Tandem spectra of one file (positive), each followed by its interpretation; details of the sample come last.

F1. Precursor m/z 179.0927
81.0449 100 (C4H5N2+ (loss of C4H6N2O))
95.0605 250 (C5H7N2+ (loss of C3H4N2O))
96.0556 59 (C4H6N3+ (loss of C4H5NO))
97.0397 41 (C4H5N2O+ (loss of C4H6N2))
97.0762 73 (C5H9N2+ (loss of C3H2N2O))
110.0714 58 (C5H8N3+ (loss of C3H3NO))
111.0915 34
120.0559 64 (C6H6N3+ (loss of C2H5NO))
121.0763 31
122.0711 31
124.0871 48 (C6H10N3+ (loss of C2HNO))
136.0869 61 (C7H10N3+ (loss of HNCO))
137.0822 1000 (C6H9N4+ (loss of C2H2O))
138.0664 57 (C6H8N3O+ (loss of C2H3N))
138.1027 87
161.0824 60 (C8H9N4+ (loss of H2O))
162.1028 77
179.0931 221 (C8H11N4O+ precursor)
Assignment: Likely formula C8H10N4O ([M+H]+, ion C8H11N4O+). Estimated probability 0.82. Observed at 13.0 min.

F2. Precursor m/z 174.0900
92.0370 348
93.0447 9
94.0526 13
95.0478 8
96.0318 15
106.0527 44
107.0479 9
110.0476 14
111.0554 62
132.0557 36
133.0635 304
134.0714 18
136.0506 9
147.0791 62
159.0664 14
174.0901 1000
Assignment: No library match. No confident formula. Losses from the precursor: HCN to 147.0791. Observed at 13.0 min.

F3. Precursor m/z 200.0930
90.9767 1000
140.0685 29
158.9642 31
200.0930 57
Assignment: Composition C10H10N5+; not identified further. This scan alone may not settle the call. Some main peaks are unassigned, so the spectrum may be mixed. Observed at 13.1 min.

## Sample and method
Source given for the study: environmental samples
MS platform: Q Exactive
Study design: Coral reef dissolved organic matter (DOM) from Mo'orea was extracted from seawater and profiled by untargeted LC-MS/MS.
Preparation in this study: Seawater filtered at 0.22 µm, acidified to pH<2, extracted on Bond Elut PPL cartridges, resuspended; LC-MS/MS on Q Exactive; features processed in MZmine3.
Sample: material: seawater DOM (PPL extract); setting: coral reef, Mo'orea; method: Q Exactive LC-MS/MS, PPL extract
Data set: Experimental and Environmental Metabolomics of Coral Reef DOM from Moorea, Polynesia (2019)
